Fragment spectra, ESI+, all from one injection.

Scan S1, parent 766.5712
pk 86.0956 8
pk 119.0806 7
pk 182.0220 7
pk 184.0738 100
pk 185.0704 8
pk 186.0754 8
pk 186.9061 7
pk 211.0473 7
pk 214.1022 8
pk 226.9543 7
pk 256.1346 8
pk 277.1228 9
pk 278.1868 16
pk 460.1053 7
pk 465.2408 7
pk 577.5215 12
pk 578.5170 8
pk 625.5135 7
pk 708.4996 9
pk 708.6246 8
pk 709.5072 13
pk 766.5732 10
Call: Tentative composition C44H81NO7P+. Class: Glycerophospholipids. tR 10.0 min.
Assigned peaks: 86.0956 C5H12N+; 182.0220 C4H9NO5P+; 256.1346 C16H18NO2+; 277.1228 C19H17O2+; 278.1868 C13H29NO3P+; 578.5170 C36H68NO4+ loss of C8H13O3P; 708.4996 C40H71NO7P+ loss of C4H10; 709.5072 C40H72NO7P+•; 766.5732 C44H81NO7P+ precursor

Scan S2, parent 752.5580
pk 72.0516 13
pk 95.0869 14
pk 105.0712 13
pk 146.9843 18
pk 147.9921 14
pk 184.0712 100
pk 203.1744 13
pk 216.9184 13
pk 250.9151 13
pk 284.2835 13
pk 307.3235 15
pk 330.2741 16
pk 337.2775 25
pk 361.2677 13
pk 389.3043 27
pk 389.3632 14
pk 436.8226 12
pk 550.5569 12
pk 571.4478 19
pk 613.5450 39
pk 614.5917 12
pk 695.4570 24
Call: Tentative composition C43H79NO7P+. tR 9.4 min.

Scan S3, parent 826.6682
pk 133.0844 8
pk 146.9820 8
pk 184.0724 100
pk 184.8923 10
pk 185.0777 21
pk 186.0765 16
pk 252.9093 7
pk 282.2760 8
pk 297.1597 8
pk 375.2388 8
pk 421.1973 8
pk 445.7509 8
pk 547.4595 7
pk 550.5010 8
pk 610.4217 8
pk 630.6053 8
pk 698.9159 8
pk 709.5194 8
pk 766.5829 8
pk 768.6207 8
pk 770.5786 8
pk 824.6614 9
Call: Ion C48H93NO7P+, likely [M+H]+ of C48H92NO7P; structure open. tR 8.8 min.
Assigned peaks: 297.1597 C16H26O3P+

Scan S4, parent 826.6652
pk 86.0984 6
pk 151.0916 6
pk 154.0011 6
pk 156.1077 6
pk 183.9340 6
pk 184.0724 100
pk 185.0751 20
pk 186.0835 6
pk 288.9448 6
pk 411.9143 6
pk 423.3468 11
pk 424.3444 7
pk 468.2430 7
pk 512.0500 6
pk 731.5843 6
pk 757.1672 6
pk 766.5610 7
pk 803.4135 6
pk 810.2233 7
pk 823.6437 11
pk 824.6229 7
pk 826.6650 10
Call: Ion C48H93NO7P+, likely [M+H]+ of C48H92NO7P; structure open. tR 9.1 min.
Assigned peaks: 423.3468 C26H47O4+; 424.3444 C25H46NO4+; 826.6650 C48H93NO7P+ precursor

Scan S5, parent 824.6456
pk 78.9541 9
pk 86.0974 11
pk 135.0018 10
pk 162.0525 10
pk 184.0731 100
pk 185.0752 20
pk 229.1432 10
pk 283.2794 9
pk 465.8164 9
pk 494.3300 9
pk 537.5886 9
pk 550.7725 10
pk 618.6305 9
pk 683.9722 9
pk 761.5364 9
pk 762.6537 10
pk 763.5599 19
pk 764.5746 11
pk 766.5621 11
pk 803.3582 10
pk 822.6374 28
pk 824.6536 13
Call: A weak lead: PC O-40:4, C48H90NO7P, [M+H]+. This scan alone may not settle the call. tR 8.9 min.
Assigned peaks: 86.0974 C5H12N+; 229.1432 C12H21O4+; 762.6537 C47H89NO4P+ loss of CH2O3; 764.5746 C45H81O7P+•; 824.6536 C48H91NO7P+ precursor

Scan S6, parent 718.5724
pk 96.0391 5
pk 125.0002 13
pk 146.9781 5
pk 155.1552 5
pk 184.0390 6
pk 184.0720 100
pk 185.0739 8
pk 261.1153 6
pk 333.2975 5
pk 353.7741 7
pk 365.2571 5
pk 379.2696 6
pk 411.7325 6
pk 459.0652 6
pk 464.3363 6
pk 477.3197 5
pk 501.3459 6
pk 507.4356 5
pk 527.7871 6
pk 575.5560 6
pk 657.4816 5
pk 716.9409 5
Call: Likely the lipid PC O-32:1 (C40H80NO7P, [M+H]+). tR 8.5 min.
Assigned peaks: 125.0002 C2H6O4P+; 333.2975 C19H41O4+

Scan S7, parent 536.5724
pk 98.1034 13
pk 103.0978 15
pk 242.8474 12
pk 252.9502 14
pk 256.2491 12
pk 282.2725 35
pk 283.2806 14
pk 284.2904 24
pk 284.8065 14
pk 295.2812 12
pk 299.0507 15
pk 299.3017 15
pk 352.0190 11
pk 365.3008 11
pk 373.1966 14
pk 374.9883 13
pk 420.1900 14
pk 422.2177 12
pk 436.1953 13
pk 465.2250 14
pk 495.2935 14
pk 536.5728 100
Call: Tentative composition C36H74NO+. This scan alone may not settle the call. Some main peaks are unassigned, so the spectrum may be mixed. tR 9.8 min.

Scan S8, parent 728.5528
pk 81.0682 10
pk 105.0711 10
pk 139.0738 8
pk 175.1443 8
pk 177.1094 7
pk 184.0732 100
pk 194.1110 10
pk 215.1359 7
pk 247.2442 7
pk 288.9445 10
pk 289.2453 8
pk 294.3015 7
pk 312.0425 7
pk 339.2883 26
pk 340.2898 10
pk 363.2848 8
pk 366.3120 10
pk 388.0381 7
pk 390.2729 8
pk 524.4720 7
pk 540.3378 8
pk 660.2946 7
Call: Tentative composition C41H79NO7P+. This scan alone may not settle the call. tR 8.7 min.
Assigned peaks: 339.2883 C21H39O3+; 366.3120 C19H45NO3P+

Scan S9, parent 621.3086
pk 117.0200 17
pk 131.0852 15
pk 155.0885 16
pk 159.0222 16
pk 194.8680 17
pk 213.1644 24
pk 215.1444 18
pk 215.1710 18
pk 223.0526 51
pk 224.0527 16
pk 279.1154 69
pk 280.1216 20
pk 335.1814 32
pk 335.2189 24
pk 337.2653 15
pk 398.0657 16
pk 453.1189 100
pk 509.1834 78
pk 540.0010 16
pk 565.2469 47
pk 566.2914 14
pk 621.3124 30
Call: Ion C33H51O7P2+, likely [M+H]+ of C33H50O7P2; structure open. This scan alone may not settle the call. tR 9.7 min.
Chance of each structure for C33H50O7P2 [M+H]+: 0.29 CC(C)(C)c1ccc(OP2OCC3(CO2)COP(=O)(Oc2ccc(C(C)(C)C)cc2C(C)(C)C)OC3)c(C(C)(C)C)c1; 0.03 CC(C)(C)c1ccc(OP2(=O)OCC3(CO2)COP(=O)(c2ccc(C(C)(C)C)cc2C(C)(C)C)OC3)c(C(C)(C)C)c1 (in silico); 0.68 something else
Assigned peaks: 131.0852 C10H11+; 213.1644 C16H21+; 215.1444 C15H19O+; 335.1814 C26H23+; 398.0657 C17H20O7P2+•; 509.1834 C25H35O7P2+ loss of C8H16; 565.2469 C29H43O7P2+ loss of C4H8; 566.2914 C30H48O6P2+•; 621.3124 C33H51O7P2+ precursor

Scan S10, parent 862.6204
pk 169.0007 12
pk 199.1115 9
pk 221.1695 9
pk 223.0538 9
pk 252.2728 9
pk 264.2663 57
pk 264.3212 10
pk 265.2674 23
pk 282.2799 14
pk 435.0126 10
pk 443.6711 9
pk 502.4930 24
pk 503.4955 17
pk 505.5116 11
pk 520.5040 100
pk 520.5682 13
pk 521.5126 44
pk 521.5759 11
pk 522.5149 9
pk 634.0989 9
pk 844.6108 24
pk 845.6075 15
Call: The ion is C46H88NO13+. This scan alone may not settle the call. tR 10.4 min.

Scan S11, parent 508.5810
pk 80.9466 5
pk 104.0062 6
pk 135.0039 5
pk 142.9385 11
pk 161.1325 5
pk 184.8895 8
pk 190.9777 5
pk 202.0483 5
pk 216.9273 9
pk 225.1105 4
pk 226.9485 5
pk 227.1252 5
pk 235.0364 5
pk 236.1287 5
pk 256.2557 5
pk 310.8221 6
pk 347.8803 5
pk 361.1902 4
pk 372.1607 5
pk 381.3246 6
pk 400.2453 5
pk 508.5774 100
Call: Tentative composition C35H74N+. This scan alone may not settle the call. tR 10.4 min.

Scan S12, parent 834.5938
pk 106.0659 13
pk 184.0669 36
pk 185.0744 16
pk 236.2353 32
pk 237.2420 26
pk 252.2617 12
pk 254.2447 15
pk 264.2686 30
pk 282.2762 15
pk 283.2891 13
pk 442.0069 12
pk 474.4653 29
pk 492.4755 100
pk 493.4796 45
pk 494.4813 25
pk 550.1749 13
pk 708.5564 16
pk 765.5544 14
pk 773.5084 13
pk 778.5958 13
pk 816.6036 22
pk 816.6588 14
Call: Ion C44H84NO13+, likely [M+H]+ of C44H83NO13; structure open. tR 9.6 min.

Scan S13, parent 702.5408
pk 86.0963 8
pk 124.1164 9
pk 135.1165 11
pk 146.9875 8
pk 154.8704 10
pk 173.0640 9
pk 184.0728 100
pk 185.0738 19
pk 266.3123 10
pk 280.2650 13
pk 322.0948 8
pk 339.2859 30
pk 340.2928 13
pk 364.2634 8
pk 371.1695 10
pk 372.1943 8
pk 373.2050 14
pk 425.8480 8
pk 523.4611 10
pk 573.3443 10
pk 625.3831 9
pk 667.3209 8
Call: Tentative composition C39H77NO7P+. Class: Glycerophospholipids. tR 8.3 min.
Assigned peaks: 86.0963 C5H12N+; 135.1165 C10H15+; 280.2650 C18H34NO+

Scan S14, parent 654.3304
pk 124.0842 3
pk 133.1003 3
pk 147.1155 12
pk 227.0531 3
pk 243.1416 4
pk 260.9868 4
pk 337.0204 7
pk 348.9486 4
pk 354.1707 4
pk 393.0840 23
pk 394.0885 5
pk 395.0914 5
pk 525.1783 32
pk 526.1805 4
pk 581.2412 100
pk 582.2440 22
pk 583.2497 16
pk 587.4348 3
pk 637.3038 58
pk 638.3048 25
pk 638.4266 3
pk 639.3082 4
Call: Tentative composition C33H54NO8P2+. The call may need more than this one scan. tR 8.6 min.
Assigned peaks: 260.9868 C12H7O3P2+; 393.0840 C15H23O8P2+; 525.1783 C25H35O8P2+ loss of C8H19N; 581.2412 C29H43O8P2+ loss of C4H11N; 583.2497 C28H43NO8P2+•; 637.3038 C33H51O8P2+ loss of NH3

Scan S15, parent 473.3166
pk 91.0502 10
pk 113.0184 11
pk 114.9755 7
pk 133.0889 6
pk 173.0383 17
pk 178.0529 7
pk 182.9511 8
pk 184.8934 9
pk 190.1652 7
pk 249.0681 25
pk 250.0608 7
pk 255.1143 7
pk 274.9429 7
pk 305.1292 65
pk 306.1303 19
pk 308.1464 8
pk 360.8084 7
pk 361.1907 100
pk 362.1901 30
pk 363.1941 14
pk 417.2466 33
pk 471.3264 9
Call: Ion C29H46O3P+, likely [M+H]+ of C29H45O3P; structure open. Class: Benzene and substituted derivatives. This scan alone may not settle the call. tR 9.7 min.
Chance of each structure for C29H45O3P [M+H]+: 0.22 CC(C)(C)c1ccc(OP(C)(=O)Oc2ccc(C(C)(C)C)cc2C(C)(C)C)c(C(C)(C)C)c1; 0.12 bis(2,4-ditert-butylphenyl) methyl phosphite, COP(Oc1ccc(C(C)(C)C)cc1C(C)(C)C)Oc1ccc(C(C)(C)C)cc1C(C)(C)C; 0.10 Cc1cc(C(C)(C)C)c(OP(O)Oc2ccc(C(C)(C)C)cc2C(C)(C)C)c(C(C)(C)C)c1; 0.56 something else
Assigned peaks: 255.1143 C13H20O3P+; 305.1292 C17H22O3P+ loss of C12H24; 361.1907 C21H30O3P+ loss of C8H16

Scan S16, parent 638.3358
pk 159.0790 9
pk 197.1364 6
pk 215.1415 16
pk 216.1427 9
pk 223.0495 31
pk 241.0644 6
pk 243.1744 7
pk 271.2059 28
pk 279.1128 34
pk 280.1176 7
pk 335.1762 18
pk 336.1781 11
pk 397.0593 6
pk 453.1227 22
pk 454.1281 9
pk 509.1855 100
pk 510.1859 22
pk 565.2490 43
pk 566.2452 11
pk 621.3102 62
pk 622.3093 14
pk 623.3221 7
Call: Tentative composition C33H54NO7P2+. tR 9.7 min.
Chance of each structure for C33H50O7P2 [M+NH4]+: 0.39 CC(C)(C)c1ccc(OP2OCC3(CO2)COP(=O)(Oc2ccc(C(C)(C)C)cc2C(C)(C)C)OC3)c(C(C)(C)C)c1; 0.61 something else
Assigned peaks: 215.1415 C15H19O+; 223.0495 C4H17O6P2+; 243.1744 C17H23O+; 271.2059 C19H27O+; 397.0593 C17H19O7P2+; 453.1227 C21H27O7P2+ loss of C12H27N; 509.1855 C25H35O7P2+ loss of C8H19N; 565.2490 C29H43O7P2+ loss of C4H11N; 566.2452 C28H42NO7P2+ loss of C5H12; 621.3102 C33H51O7P2+ loss of NH3; 622.3093 C32H50NO7P2+ loss of CH4

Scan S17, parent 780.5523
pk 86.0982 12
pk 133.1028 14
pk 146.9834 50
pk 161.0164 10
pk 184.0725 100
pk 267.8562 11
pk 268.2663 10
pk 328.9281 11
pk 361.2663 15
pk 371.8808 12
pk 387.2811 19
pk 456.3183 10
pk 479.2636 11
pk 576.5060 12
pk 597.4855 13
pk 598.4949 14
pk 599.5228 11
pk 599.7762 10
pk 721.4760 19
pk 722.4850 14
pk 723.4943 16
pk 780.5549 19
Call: Ion C44H79NO8P+, likely [M+H]+ of C44H78NO8P; structure open. Class: Glycerophospholipids. tR 9.3 min.
Assigned peaks: 146.9834 C4H4O4P+; 721.4760 C41H70O8P+ loss of C3H9N; 722.4850 C41H71O8P+•; 723.4943 C41H72O8P+ loss of C3H7N; 780.5549 C44H79NO8P+ precursor

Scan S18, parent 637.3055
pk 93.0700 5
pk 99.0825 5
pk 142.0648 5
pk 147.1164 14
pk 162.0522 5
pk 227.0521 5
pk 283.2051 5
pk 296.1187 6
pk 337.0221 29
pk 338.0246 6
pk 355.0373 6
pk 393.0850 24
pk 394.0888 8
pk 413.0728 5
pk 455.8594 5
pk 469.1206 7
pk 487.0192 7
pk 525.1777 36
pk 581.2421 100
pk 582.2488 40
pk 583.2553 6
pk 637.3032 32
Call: Losses from the precursor: C4H8 to 581.2421. Small ions: 147.1164 C11H15+. Formula: undetermined. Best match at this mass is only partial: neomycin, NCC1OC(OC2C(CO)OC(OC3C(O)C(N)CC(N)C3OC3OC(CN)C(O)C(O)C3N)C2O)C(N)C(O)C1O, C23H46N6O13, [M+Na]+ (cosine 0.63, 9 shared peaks). tR 8.6 min.

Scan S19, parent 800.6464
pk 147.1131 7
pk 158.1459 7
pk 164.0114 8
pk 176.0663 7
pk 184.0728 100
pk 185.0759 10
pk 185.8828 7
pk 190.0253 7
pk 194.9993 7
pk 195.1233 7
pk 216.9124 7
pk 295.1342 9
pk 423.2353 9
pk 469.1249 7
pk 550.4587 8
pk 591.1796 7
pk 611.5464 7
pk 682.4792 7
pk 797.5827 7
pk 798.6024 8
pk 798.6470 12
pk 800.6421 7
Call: A weak lead: PC O-38:2, C46H90NO7P, [M+H]+. This scan alone may not settle the call. tR 8.8 min.
Assigned peaks: 164.0114 C4H7NO4P+; 190.0253 C6H9NO4P+; 550.4587 C30H65NO5P+

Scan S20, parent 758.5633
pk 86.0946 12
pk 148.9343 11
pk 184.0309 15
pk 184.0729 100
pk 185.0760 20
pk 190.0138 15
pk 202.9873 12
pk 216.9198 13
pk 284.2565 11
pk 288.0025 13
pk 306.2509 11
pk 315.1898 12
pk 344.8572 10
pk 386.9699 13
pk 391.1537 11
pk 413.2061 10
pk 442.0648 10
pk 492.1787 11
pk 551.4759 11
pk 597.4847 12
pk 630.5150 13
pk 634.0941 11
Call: Likely the lipid PC 34:2 (C42H80NO8P, [M+H]+). This scan alone may not settle the call. tR 10.3 min.
Assigned peaks: 284.2565 C17H34NO2+; 413.2061 C21H34O6P+; 551.4759 C31H68O5P+; 630.5150 C40H71O3P+•

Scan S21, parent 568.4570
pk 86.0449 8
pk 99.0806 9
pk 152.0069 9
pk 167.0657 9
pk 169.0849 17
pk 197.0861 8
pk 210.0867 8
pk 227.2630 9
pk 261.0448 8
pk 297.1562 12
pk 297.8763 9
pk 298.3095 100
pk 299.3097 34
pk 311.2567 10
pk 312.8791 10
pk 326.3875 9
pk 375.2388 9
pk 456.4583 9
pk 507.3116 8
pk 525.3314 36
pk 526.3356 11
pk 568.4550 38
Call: Tentative composition C33H62NO6+. tR 8.6 min.
Assigned peaks: 99.0806 C6H11O+; 169.0849 C9H13O3+; 297.1562 C15H23NO5+•; 298.3095 C19H40NO+; 311.2567 C19H35O3+; 456.4583 C32H58N+ loss of CH4O6; 568.4550 C33H62NO6+ precursor

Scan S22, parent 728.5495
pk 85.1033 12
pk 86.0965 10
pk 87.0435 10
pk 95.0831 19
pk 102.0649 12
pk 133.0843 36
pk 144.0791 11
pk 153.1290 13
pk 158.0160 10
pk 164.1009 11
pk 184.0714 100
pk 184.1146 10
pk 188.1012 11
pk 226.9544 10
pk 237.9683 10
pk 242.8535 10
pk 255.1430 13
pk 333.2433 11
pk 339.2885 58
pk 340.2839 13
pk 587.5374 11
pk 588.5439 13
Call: Small ions: 87.0435 C4H7O2+, 86.0965 C5H12N+. Formula: undetermined. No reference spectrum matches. tR 9.3 min.

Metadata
Organism or sample type: Homo sapiens
Mass spectrometer: maXis
Study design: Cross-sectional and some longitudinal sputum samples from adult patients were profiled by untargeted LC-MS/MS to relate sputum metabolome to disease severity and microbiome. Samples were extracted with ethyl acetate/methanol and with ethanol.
Run details: method: C18 reversed-phase, positive ESI, maXis qTOF; material: sputum
Study: Cross Sectional CF Sputum Samples
Repository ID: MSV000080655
